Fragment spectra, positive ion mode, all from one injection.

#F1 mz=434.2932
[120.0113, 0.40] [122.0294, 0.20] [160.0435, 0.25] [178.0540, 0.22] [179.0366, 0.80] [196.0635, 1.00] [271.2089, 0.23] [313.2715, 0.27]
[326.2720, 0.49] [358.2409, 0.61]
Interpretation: [M+H]+ of C22H43NO5S; a weak lead is CCCCCCCCCCCCCCCC(=O)NC(CSCC(O)CO)C(=O)O or something close to it. Confidence 0.59. tR 5.2 min.
Possible structures for C22H43NO5S [M+H]+ (probability): CCCCCCCCCCCCCCCC(=O)NC(CSCC(O)CO)C(=O)O 0.59; CCCCCCCCCCCCCCCC(=O)NC(CSC(CO)CO)C(=O)O 0.04; none of these 0.37
Peak formulas, by exact mass: m/z 358.2409 C19H36NO3S+ loss of C3H8O2; m/z 271.2089 C16H31OS+; m/z 196.0635 C6H14NO4S+; m/z 179.0366 C6H11O4S+; m/z 178.0540 C6H12NO3S+; m/z 160.0435 C6H10NO2S+; m/z 120.0113 C3H6NO2S+

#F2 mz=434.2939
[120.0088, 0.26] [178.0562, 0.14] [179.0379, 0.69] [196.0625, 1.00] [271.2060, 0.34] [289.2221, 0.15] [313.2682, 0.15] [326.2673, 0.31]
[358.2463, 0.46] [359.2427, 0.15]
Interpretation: The ion is C22H44NO5S+. tR 5.2 min.

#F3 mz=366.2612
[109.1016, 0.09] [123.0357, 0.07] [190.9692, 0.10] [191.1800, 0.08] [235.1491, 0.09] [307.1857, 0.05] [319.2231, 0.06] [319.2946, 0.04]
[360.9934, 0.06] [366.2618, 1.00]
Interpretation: The ion is C19H37NNaO4+. This ion alone may not settle the call. tR 5.2 min.

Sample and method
Organism: Homo sapiens
Instrument: maXis
This injection: material: feces; extract: methanol-water (1:1); method: reverse phase C18, ESI positive, maXis II; clinical group: healthy
Data set: twin study
